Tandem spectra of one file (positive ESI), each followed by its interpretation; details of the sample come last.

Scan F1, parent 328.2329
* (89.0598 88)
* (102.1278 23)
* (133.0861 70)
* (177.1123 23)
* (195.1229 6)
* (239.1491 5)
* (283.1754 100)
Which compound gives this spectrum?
Tentative composition C14H34NO7+. Confidence 0.90. Retention time: 2.8 min.
Assigned peaks: 89.0598: C4H9O2+ | 133.0861: C6H13O3+ | 177.1123: C8H17O4+ | 195.1229: C8H19O5+ | 239.1491: C10H23O6+ (C4H11NO lost) | 283.1754: C12H27O7+ (C2H7N lost)

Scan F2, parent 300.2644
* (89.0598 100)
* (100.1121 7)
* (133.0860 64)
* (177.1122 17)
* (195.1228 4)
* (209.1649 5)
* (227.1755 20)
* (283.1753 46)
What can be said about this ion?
Low-mass fragments fit 100.1121 C6H14N+, 89.0598 C4H9O2+. No formula scored well. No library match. Retention time: 2.9 min.

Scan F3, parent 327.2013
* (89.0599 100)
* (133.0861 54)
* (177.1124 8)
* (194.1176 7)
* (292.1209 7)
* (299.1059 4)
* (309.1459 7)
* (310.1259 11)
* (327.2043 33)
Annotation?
Tentatively heptaethylene glycol, OCCOCCOCCOCCOCCOCCOCCO or a related isomer (C14H30O8, [M+H]+). Confidence 0.66. Retention time: 2.9 min.
Assigned peaks: 89.0599: C4H9O2+ | 133.0861: C6H13O3+ | 177.1124: C8H17O4+ | 327.2043: precursor
Possible structures for C14H30O8 [M+H]+ (probability): heptaethylene glycol, OCCOCCOCCOCCOCCOCCOCCO 0.13 | other 0.87

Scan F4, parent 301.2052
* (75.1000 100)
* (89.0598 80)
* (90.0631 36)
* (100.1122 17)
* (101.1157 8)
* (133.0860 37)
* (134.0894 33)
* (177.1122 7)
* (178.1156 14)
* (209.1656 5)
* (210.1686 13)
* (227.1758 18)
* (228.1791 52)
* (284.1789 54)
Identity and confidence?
Precursor loses NH3 to 284.1789. Low-mass fragments fit 100.1122 C6H14N+, 89.0598 C4H9O2+. No formula scored well. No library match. Retention time: 2.9 min.

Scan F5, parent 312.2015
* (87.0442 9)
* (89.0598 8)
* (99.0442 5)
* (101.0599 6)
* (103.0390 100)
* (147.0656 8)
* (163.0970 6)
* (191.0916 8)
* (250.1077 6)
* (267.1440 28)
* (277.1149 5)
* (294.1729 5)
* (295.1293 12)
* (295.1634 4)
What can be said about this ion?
Tentative composition C13H30NO7+. Confidence 0.56. Retention time: 2.9 min.
Assigned peaks: 87.0442: C4H7O2+ | 89.0598: C4H9O2+ | 99.0442: C5H7O2+ | 101.0599: C5H9O2+ | 103.0390: C4H7O3+ | 147.0656: C6H11O4+ | 163.0970: C7H15O4+ | 267.1440: C11H23O7+ (C2H7N lost)

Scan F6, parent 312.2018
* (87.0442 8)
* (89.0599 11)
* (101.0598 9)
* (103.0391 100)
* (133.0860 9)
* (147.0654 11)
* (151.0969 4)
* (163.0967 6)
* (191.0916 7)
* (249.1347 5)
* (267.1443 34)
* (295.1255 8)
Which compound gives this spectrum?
Tentative composition C13H30NO7+. Confidence 0.56. Retention time: 3.1 min.
Assigned peaks: 87.0442: C4H7O2+ | 89.0599: C4H9O2+ | 101.0598: C5H9O2+ | 103.0391: C4H7O3+ | 133.0860: C6H13O3+ | 147.0654: C6H11O4+ | 151.0969: C6H15O4+ | 163.0967: C7H15O4+ | 267.1443: C11H23O7+ (C2H7N lost)

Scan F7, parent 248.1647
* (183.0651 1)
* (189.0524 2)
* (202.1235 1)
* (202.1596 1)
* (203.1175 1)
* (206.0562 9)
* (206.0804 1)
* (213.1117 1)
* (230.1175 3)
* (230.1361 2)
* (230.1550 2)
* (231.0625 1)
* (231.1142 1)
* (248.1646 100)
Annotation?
Tentative composition C15H22NO2+. Retention time: 3.1 min.

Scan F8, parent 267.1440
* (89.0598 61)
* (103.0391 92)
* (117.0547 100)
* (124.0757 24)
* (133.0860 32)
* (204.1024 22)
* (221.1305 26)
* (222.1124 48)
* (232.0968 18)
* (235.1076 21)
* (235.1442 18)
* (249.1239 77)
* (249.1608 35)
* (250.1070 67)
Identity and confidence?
Low-mass fragments fit 133.0860 C6H13O3+, 124.0757 C7H10NO+, 117.0547 C5H9O3+, 103.0391 C4H7O3+, 89.0598 C4H9O2+. No formula scored well. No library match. Retention time: 3.1 min.

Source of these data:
Source given for the study: Ocean Environmental Samples
MS platform: Q Exactive
Run details: method: Q Exactive
Data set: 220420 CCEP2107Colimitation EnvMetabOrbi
Keywords: Ocean
MassIVE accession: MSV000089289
